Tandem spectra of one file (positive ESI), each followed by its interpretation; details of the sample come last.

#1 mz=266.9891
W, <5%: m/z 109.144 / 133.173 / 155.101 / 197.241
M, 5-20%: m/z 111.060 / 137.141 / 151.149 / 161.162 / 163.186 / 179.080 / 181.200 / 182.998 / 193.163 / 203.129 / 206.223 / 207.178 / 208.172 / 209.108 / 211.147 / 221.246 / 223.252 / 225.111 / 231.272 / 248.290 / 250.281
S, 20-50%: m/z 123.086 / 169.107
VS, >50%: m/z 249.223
Likely inorganic or metal-containing ion. A better scan would help confirm this. Confidence 0.78. tR 69.5 min.

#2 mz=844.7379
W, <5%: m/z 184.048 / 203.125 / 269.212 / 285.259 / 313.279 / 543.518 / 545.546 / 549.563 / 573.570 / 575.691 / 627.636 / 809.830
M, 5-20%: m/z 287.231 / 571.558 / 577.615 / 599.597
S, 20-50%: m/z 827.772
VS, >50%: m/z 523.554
Ion formula probably C53H98NO6+. tR 69.6 min.

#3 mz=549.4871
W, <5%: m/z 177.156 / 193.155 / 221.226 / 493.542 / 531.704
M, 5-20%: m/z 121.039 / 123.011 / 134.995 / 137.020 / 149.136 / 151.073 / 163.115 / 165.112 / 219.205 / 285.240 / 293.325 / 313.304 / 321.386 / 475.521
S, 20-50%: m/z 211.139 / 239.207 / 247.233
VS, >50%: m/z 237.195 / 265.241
Ion formula C35H65O4+; adduct and structure open. A better scan would help confirm this. tR 69.6 min.

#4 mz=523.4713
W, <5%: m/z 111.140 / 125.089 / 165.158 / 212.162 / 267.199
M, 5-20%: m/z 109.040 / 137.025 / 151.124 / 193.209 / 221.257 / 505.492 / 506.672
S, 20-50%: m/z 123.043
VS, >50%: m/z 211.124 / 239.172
Ion formula C33H63O4+; adduct and structure open. A better scan would help confirm this. tR 69.6 min.

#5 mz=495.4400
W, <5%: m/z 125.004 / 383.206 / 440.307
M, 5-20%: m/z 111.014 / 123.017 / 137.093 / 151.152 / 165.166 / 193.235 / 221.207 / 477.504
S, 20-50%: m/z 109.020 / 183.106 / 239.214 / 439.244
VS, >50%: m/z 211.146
Ion formula C31H59O4+; adduct and structure open. A better scan would help confirm this. tR 69.6 min.

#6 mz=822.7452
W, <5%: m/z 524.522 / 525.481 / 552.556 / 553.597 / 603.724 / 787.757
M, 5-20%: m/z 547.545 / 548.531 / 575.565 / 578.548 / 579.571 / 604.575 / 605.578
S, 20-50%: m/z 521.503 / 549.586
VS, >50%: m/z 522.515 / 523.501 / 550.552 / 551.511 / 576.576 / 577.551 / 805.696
Ion formula C51H98NO6+; adduct and structure open. What was isolated is the M+2 isotope of that ion. tR 69.6 min.

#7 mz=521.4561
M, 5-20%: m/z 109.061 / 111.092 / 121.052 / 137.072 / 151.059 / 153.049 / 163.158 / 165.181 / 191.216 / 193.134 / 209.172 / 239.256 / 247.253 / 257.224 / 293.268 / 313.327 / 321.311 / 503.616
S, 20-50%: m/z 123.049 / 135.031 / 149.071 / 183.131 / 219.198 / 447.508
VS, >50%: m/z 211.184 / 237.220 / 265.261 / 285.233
Ion formula C33H61O4+; adduct and structure open. A better scan would help confirm this. tR 69.7 min.

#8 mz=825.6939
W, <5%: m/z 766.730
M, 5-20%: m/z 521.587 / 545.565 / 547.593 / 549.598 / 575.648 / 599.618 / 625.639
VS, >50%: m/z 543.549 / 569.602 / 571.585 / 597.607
Ion formula C51H94NaO6+; adduct and structure open. A better scan would help confirm this. tR 69.7 min.

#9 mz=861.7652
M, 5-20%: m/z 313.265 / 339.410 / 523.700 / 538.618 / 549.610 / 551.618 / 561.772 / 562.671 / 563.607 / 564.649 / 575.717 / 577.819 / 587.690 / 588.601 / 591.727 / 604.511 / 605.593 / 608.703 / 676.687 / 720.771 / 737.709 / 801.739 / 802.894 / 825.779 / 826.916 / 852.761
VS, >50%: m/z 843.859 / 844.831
Ion formula probably C53H101N2O6+. This ion alone may not settle the call. tR 69.8 min.

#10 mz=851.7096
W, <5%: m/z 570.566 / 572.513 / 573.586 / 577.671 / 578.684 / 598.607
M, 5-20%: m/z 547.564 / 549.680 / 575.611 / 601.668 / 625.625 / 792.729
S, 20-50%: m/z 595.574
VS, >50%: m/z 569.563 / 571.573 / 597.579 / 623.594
Ion formula probably C53H96NaO6+. A better scan would help confirm this. tR 69.8 min.

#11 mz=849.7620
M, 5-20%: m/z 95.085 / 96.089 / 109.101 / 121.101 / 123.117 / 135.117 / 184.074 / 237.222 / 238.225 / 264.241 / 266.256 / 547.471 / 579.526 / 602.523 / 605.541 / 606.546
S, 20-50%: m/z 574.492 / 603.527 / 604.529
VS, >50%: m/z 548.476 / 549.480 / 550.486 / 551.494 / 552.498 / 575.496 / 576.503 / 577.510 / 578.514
Low-mass fragments fit 135.117 C10H15+, 123.117 C9H15+, 121.101 C9H13+, 109.101 C8H13+, 95.085 C7H11+. tR 69.9 min.

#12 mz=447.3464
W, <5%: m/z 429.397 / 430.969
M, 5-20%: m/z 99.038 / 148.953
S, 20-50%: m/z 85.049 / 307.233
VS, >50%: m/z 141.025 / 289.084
Ion formula probably C28H47O4+. A better scan would help confirm this. Some main peaks are unassigned, so the spectrum may be mixed. tR 70.1 min.

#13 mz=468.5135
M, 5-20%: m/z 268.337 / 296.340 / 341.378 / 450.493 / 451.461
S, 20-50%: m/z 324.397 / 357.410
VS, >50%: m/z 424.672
Ion formula C31H66NO+; adduct and structure open. A better scan would help confirm this. tR 70.1 min.

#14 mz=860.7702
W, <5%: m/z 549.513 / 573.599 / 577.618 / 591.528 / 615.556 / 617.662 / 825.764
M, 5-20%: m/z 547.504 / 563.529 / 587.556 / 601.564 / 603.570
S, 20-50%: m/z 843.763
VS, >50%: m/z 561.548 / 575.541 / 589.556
Ion formula probably C54H102NO6+. A better scan would help confirm this. Confidence 0.77. tR 70.1 min.
Peaks: 575.541 C38H71O3+ | 589.556 C39H73O3+ | 603.570 C40H75O3+

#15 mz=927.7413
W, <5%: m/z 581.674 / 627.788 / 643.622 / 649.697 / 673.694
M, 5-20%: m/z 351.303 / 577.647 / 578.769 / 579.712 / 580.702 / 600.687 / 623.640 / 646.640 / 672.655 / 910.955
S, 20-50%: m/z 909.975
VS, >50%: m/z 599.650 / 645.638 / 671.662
Ion formula C59H100NaO6+; adduct and structure open. A better scan would help confirm this. tR 70.2 min.

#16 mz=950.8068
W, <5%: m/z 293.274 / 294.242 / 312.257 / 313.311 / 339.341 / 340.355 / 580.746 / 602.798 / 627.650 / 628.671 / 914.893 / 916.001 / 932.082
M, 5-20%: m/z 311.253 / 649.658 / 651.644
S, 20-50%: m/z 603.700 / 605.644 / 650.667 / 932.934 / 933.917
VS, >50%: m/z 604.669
Ion formula probably C61H106NO6+. What was isolated is the M+2 isotope of that ion. tR 70.2 min.

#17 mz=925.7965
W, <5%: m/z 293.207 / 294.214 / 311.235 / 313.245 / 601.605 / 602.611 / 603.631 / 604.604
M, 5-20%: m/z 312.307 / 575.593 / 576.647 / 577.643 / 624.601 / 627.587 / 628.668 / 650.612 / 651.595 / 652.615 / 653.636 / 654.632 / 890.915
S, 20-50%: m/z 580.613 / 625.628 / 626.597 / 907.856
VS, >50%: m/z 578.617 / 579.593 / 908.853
Ion formula probably C58H105N2O6+. This ion alone may not settle the call. tR 70.2 min.

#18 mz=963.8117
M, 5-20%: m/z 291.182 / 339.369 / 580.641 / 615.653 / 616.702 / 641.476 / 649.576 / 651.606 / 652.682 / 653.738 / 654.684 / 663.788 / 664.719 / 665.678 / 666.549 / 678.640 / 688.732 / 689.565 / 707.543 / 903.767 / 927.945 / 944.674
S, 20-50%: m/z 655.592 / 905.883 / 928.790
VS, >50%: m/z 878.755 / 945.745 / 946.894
Ion formula probably C61H107N2O6+. This ion alone may not settle the call. tR 70.2 min.

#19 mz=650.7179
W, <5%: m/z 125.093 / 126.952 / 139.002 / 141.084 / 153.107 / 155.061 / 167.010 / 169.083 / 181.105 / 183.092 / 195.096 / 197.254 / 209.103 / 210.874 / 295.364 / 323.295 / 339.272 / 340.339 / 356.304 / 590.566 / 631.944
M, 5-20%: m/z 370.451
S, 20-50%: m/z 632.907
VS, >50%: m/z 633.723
Likely inorganic or metal-containing ion. A better scan would help confirm this. Confidence 0.78. tR 70.3 min.

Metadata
Species: Homo sapiens
Instrument: LTQ Orbitrap Velos
Material: Calu-3 2B4 cells
Method: lipidomics, positive mode
Time: 18 hours
Treatment: MERS-CoV delta16 mutant infection
Dataset: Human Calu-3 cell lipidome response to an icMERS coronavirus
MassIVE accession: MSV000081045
